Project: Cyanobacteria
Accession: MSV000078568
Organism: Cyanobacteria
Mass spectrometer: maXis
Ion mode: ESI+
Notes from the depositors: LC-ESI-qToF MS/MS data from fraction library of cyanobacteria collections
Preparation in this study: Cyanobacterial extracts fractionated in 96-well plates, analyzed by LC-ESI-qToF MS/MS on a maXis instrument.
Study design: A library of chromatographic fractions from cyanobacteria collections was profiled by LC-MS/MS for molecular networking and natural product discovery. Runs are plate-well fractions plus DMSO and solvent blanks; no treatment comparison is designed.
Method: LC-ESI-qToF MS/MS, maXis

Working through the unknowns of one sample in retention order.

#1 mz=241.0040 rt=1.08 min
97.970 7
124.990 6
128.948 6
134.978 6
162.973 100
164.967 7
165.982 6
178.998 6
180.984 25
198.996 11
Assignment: Likely inorganic or metal-containing ion. (p = 0.80)

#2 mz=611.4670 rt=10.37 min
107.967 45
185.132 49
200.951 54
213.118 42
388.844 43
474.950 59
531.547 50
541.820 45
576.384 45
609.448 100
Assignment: Best ion formula, uncertain: C39H63O5+. This scan alone may not settle the call.

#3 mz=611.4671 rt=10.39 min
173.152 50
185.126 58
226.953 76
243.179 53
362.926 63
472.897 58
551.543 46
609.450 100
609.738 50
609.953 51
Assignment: Best ion formula, uncertain: C39H63O5+. This scan alone may not settle the call.

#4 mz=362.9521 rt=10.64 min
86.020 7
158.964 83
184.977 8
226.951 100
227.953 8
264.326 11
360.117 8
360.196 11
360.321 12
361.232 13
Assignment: Likely inorganic or metal-containing ion. (p = 0.80)

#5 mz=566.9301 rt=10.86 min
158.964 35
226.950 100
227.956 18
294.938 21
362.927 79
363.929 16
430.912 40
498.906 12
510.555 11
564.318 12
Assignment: Likely inorganic or metal-containing ion. (p = 0.80)

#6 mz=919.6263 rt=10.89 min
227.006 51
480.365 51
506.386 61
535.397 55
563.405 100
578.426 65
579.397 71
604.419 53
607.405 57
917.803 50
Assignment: Best ion formula, uncertain: C56H85O10+. What was isolated is the M+2 isotope of that ion. (p = 0.55)

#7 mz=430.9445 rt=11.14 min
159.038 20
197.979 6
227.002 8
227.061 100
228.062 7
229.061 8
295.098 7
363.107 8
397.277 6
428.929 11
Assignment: Likely inorganic or metal-containing ion. This scan alone may not settle the call. (p = 0.67)

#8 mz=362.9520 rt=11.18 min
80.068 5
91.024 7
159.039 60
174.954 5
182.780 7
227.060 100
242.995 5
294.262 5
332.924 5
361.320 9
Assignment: Likely inorganic or metal-containing ion. This scan alone may not settle the call. (p = 0.56)

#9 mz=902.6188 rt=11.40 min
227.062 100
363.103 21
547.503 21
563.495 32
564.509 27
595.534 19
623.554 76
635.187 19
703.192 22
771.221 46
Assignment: Best ion formula, uncertain: C48H88NO14+. (p = 0.59).
Peak assignments: m/z 547.503 C36H67O3+; m/z 595.534 C37H71O5+; m/z 623.554 C39H75O5+

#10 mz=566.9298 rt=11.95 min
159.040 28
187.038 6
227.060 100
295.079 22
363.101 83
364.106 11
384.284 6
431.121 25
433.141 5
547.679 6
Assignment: Likely inorganic or metal-containing ion. This scan alone may not settle the call. (p = 0.70)

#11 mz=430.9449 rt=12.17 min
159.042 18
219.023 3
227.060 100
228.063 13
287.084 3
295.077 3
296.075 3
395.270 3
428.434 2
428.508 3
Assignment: Likely inorganic or metal-containing ion. This scan alone may not settle the call. (p = 0.56)

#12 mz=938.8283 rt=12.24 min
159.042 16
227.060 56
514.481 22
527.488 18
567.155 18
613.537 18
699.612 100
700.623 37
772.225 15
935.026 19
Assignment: Best ion formula, uncertain: C60H108NO6+. This scan alone may not settle the call. (p = 0.69).
Peak assignments: m/z 514.481 C31H64NO4+; m/z 527.488 C36H63O2+; m/z 613.537 C37H73O6+; m/z 700.623 C45H82NO4+

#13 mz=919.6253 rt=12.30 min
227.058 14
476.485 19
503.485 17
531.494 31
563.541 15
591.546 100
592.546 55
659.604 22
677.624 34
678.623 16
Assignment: A weak lead: PI 40:2, C49H91O13P, [M+H]+. (p = 0.62).
Peak assignments: m/z 503.485 C34H63O2+; m/z 563.541 C37H71O3+; m/z 591.546 C35H76O4P+

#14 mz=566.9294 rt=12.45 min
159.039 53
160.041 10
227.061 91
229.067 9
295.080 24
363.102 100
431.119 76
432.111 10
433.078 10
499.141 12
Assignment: Likely inorganic or metal-containing ion. This scan alone may not settle the call. (p = 0.63)
